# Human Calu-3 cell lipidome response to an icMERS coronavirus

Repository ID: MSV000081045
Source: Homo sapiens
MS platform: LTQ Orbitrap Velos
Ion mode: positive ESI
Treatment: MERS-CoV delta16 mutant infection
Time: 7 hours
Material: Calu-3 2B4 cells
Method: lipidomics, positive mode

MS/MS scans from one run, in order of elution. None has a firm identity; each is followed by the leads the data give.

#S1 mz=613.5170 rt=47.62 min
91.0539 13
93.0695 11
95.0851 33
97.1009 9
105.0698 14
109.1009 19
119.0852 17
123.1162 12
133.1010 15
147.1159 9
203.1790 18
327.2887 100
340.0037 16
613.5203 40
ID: Tentative composition C40H69O4+.
Assigned peaks: m/z 613.5203 C40H69O4+ precursor; m/z 327.2887 C20H39O3+; m/z 203.1790 C15H23+; m/z 147.1159 C11H15+; m/z 133.1010 C10H13+; m/z 123.1162 C9H15+; m/z 119.0852 C9H11+; m/z 109.1009 C8H13+; m/z 105.0698 C8H9+; m/z 97.1009 C7H13+; m/z 95.0851 C7H11+; m/z 93.0695 C7H9+; m/z 91.0539 C7H7+

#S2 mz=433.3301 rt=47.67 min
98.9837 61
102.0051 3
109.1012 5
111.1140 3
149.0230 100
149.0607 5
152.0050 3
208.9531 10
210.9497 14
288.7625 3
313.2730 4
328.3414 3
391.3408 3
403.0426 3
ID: Tentative composition C27H45O4+. Estimated probability 0.58.
Possible structures for C27H44O4 [M+H]+ (probability): 16% 2-O-decyl 1-O-nonyl benzene-1,2-dicarboxylate, CCCCCCCCCCOC(=O)c1ccccc1C(=O)OCCCCCCCCC; 84% not listed
Assigned peaks: m/z 313.2730 C19H37O3+ (C8H8O lost); m/z 149.0230 C8H5O3+; m/z 109.1012 C8H13+

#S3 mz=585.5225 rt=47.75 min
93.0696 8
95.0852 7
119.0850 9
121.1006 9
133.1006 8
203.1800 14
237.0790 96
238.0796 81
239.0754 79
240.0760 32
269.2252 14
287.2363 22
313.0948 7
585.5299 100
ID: Small ions: 133.1006 C10H13+, 121.1006 C9H13+, 119.0850 C9H11+, 95.0852 C7H11+, 93.0696 C7H9+.

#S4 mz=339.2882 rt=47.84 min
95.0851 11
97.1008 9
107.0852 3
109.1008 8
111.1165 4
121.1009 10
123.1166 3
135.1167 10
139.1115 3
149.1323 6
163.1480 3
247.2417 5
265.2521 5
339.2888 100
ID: C21H39O3+; most likely C21H40O4 as [M+H-H2O]+. No structure assigned. Estimated probability 0.84.
Assigned peaks: m/z 339.2888 C21H39O3+ precursor; m/z 265.2521 C18H33O+ (C3H6O2 lost); m/z 247.2417 C18H31+ (C3H8O3 lost); m/z 163.1480 C12H19+ (C9H20O3 lost); m/z 149.1323 C11H17+ (C10H22O3 lost); m/z 139.1115 C9H15O+; m/z 135.1167 C10H15+; m/z 123.1166 C9H15+; m/z 121.1009 C9H13+; m/z 111.1165 C8H15+; m/z 109.1008 C8H13+; m/z 107.0852 C8H11+; m/z 97.1008 C7H13+; m/z 95.0851 C7H11+

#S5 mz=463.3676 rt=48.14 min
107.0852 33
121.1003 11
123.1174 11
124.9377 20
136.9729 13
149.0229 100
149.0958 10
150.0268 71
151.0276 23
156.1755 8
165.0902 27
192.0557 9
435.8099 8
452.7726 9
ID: Small ions: 149.0958 C10H13O+, 107.0852 C8H11+.

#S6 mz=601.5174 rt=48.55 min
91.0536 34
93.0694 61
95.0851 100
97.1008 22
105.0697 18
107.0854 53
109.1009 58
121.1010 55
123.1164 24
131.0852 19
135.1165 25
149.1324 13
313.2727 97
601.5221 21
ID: Tentative composition C39H69O4+.
Assigned peaks: m/z 601.5221 C39H69O4+ precursor; m/z 313.2727 C19H37O3+; m/z 149.1324 C11H17+; m/z 135.1165 C10H15+; m/z 131.0852 C10H11+; m/z 123.1164 C9H15+; m/z 121.1010 C9H13+; m/z 109.1009 C8H13+; m/z 107.0854 C8H11+; m/z 105.0697 C8H9+; m/z 97.1008 C7H13+; m/z 95.0851 C7H11+; m/z 93.0694 C7H9+; m/z 91.0536 C7H7+

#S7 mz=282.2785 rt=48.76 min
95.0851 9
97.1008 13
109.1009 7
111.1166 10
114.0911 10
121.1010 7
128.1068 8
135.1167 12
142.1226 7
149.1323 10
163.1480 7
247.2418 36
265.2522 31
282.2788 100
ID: A weak lead: FA 18:1 amide, C18H35NO, [M+H]+. Estimated probability 0.61.
Assigned peaks: m/z 282.2788 C18H36NO+ precursor; m/z 265.2522 C18H33O+ (NH3 lost); m/z 247.2418 C18H31+ (H2O + NH3 lost); m/z 149.1323 C11H17+ (C7H19NO lost); m/z 142.1226 C8H16NO+ (C10H20 lost); m/z 135.1167 C10H15+ (C8H21NO lost); m/z 128.1068 C7H14NO+ (C11H22 lost); m/z 121.1010 C9H13+ (C9H23NO lost); m/z 114.0911 C6H12NO+ (C12H24 lost); m/z 111.1166 C8H15+ (C10H21NO lost); m/z 109.1009 C8H13+ (C10H23NO lost); m/z 97.1008 C7H13+ (C11H23NO lost); m/z 95.0851 C7H11+ (C11H25NO lost)

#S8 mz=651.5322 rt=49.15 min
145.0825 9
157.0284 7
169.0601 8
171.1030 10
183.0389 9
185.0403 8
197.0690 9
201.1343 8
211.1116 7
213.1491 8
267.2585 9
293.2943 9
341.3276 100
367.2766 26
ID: The ion is C43H71O4+. This scan alone may not settle the call. Some main peaks are unassigned, so the spectrum may be mixed.

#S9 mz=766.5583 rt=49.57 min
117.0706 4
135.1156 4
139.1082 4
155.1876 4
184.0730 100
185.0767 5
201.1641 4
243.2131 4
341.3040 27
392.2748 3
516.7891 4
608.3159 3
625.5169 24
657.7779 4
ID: Tentative composition C40H81NO10P+. This scan alone may not settle the call. Estimated probability 0.70.
Assigned peaks: m/z 625.5169 C34H74O7P+ (C6H7NO3 lost); m/z 341.3040 C21H41O3+; m/z 184.0730 C5H15NO4P+; m/z 117.0706 C9H9+

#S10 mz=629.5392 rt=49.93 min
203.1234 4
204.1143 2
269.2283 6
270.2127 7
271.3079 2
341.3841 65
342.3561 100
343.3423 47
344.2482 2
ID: Tentative composition C41H71O4+. The selected precursor is its M+2 isotope peak.

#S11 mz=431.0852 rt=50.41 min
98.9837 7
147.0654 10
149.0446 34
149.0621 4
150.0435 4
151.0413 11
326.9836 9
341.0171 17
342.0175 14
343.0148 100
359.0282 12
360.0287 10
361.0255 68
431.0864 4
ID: Reads as metal adduct ion. Estimated probability 0.54.

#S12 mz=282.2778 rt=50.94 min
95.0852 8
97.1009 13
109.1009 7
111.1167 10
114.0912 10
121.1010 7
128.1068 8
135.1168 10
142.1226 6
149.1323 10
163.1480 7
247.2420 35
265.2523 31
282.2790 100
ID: A weak lead: FA 18:1 amide, C18H35NO, [M+H]+. Estimated probability 0.61.
Assigned peaks: m/z 282.2790 C18H36NO+ precursor; m/z 265.2523 C18H33O+ (NH3 lost); m/z 247.2420 C18H31+ (H2O + NH3 lost); m/z 149.1323 C11H17+ (C7H19NO lost); m/z 142.1226 C8H16NO+ (C10H20 lost); m/z 135.1168 C10H15+ (C8H21NO lost); m/z 128.1068 C7H14NO+ (C11H22 lost); m/z 121.1010 C9H13+ (C9H23NO lost); m/z 114.0912 C6H12NO+ (C12H24 lost); m/z 111.1167 C8H15+ (C10H21NO lost); m/z 109.1009 C8H13+ (C10H23NO lost); m/z 97.1009 C7H13+ (C11H23NO lost); m/z 95.0852 C7H11+ (C11H25NO lost)

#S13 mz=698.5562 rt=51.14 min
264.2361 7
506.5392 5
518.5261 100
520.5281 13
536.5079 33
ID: The ion is C40H76NO8+. This scan alone may not settle the call.

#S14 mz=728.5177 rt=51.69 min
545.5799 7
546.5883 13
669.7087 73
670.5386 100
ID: The ion is C38H76NNaO8P+. This scan alone may not settle the call.

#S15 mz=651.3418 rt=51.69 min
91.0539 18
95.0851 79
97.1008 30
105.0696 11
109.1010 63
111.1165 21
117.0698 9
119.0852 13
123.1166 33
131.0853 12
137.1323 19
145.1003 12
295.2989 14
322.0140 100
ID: Ranked ion formulas (unconfirmed): C40H47N2O6+ (score 0.09, explains 90%). Small ions: 137.1323 C10H17+, 131.0853 C10H11+, 123.1166 C9H15+, 119.0852 C9H11+, 117.0698 C9H9+, 111.1165 C8H15+, 109.1010 C8H13+, 105.0696 C8H9+, 97.1008 C7H13+, 95.0851 C7H11+, 91.0539 C7H7+. Commonly read as 91.0539 (benzyl or tropylium), though other structures fit.

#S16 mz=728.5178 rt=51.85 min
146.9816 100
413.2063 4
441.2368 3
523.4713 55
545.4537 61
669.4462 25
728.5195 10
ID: C38H76NNaO8P+; most likely C38H76NO8P as [M+Na]+. No structure assigned. Class: Glycerophospholipids. Estimated probability 0.90.
Assigned peaks: m/z 728.5195 C38H76NNaO8P+ precursor; m/z 669.4462 C35H67NaO8P+ (C3H9N lost); m/z 523.4713 C33H63O4+; m/z 146.9816 C2H5NaO4P+

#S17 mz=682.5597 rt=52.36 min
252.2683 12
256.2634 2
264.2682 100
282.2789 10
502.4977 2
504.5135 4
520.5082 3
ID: Probably HexCer 34:1;O2, C40H77NO8, as [M+H-H2O]+. Estimated probability 0.81.
Assigned peaks: m/z 504.5135 C34H66NO+ (C6H10O6 lost); m/z 282.2789 C18H36NO+; m/z 264.2682 C18H34N+; m/z 252.2683 C17H34N+

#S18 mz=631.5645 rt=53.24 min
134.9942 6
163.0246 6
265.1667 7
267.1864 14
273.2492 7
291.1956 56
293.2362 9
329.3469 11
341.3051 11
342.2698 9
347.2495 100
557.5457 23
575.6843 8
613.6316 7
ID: The ion is C41H75O4+. This scan alone may not settle the call.

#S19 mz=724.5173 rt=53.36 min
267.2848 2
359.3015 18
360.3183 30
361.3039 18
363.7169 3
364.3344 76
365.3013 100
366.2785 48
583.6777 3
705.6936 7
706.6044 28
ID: Tentative composition C41H73NO7P+. The selected precursor is its M+2 isotope peak.

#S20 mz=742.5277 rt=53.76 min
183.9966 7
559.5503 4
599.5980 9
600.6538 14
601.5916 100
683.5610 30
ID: Tentative composition C41H75NO8P+. The selected precursor is its M+2 isotope peak.

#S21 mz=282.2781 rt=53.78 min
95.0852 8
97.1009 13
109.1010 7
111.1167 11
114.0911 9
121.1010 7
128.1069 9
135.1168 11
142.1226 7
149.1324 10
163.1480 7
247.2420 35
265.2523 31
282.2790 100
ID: A weak lead: FA 18:1 amide, C18H35NO, [M+H]+. Estimated probability 0.61.
Assigned peaks: m/z 282.2790 C18H36NO+ precursor; m/z 265.2523 C18H33O+ (NH3 lost); m/z 247.2420 C18H31+ (H2O + NH3 lost); m/z 149.1324 C11H17+ (C7H19NO lost); m/z 142.1226 C8H16NO+ (C10H20 lost); m/z 135.1168 C10H15+ (C8H21NO lost); m/z 128.1069 C7H14NO+ (C11H22 lost); m/z 121.1010 C9H13+ (C9H23NO lost); m/z 114.0911 C6H12NO+ (C12H24 lost); m/z 111.1167 C8H15+ (C10H21NO lost); m/z 109.1010 C8H13+ (C10H23NO lost); m/z 97.1009 C7H13+ (C11H23NO lost); m/z 95.0852 C7H11+ (C11H25NO lost)

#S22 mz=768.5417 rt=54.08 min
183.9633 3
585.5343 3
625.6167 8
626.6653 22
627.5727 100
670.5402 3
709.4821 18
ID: Tentative composition C43H77NO8P+. The selected precursor is its M+2 isotope peak.

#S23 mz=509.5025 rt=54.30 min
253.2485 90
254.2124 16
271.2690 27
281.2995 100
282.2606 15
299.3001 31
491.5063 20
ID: The ion is C32H65N2O2+. This scan alone may not settle the call. Some main peaks are unassigned, so the spectrum may be mixed.

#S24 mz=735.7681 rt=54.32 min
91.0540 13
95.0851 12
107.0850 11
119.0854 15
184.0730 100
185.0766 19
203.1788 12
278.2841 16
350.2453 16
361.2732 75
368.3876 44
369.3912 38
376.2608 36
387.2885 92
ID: Small ions: 119.0854 C9H11+, 107.0850 C8H11+, 95.0851 C7H11+, 91.0540 C7H7+.

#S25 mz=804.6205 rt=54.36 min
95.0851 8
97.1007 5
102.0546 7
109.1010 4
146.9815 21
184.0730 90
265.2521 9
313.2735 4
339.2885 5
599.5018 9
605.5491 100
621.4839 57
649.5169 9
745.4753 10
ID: Small ions: 102.0546 C4H8NO2+, 97.1007 C7H13+, 95.0851 C7H11+.

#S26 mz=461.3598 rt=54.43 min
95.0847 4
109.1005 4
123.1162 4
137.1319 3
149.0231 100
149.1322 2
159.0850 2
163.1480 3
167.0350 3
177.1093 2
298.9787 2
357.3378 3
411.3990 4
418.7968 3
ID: Tentatively 1-O-decyl 2-O-(9-methyldecyl) benzene-1,2-dicarboxylate, CCCCCCCCCCOC(=O)c1ccccc1C(=O)OCCCCCCCCC(C)C or a related isomer (C29H48O4, [M+H]+). Class: Benzene and substituted derivatives. Estimated probability 0.51.
Possible structures for C29H48O4 [M+H]+ (probability): 25% 1-O-decyl 2-O-undecyl benzene-1,2-dicarboxylate, CCCCCCCCCCCOC(=O)c1ccccc1C(=O)OCCCCCCCCCC; 4% CCCCCCCCCCCCCCOC(=O)c1ccccc1C(=O)OC(C(C)C)C(C)C; 3% 2-O-heptan-2-yl 1-O-tetradecyl benzene-1,2-dicarboxylate, CCCCCCCCCCCCCCOC(=O)c1ccccc1C(=O)OC(C)CCCCC; 3% 1-O-decyl 2-O-(9-methyldecyl) benzene-1,2-dicarboxylate, CCCCCCCCCCOC(=O)c1ccccc1C(=O)OCCCCCCCCC(C)C; 65% not listed
Assigned peaks: m/z 149.0231 C8H5O3+; m/z 123.1162 C9H15+; m/z 109.1005 C8H13+

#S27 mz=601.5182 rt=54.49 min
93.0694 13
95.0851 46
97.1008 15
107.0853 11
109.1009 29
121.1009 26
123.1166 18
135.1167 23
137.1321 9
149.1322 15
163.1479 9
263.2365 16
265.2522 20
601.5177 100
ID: C39H69O4+; most likely C39H70O5 as [M+H-H2O]+. No structure assigned. Estimated probability 0.84.
Assigned peaks: m/z 601.5177 C39H69O4+ precursor; m/z 265.2522 C18H33O+; m/z 263.2365 C18H31O+; m/z 163.1479 C12H19+; m/z 149.1322 C11H17+; m/z 137.1321 C10H17+; m/z 135.1167 C10H15+; m/z 123.1166 C9H15+; m/z 121.1009 C9H13+; m/z 109.1009 C8H13+; m/z 107.0853 C8H11+; m/z 97.1008 C7H13+; m/z 95.0851 C7H11+; m/z 93.0694 C7H9+

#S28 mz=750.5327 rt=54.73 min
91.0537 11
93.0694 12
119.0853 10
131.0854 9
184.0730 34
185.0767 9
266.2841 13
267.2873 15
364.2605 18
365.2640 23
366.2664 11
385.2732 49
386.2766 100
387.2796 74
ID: Small ions: 131.0854 C10H11+, 119.0853 C9H11+, 93.0694 C7H9+, 91.0537 C7H7+.

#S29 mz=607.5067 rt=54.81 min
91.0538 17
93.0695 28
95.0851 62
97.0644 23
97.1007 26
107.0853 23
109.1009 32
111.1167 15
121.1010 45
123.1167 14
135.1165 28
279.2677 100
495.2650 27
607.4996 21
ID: Tentative composition C41H67O3+.
Assigned peaks: m/z 279.2677 C19H35O+; m/z 135.1165 C10H15+; m/z 123.1167 C9H15+; m/z 121.1010 C9H13+; m/z 111.1167 C8H15+; m/z 109.1009 C8H13+; m/z 107.0853 C8H11+; m/z 97.1007 C7H13+; m/z 97.0644 C6H9O+; m/z 95.0851 C7H11+; m/z 93.0695 C7H9+; m/z 91.0538 C7H7+
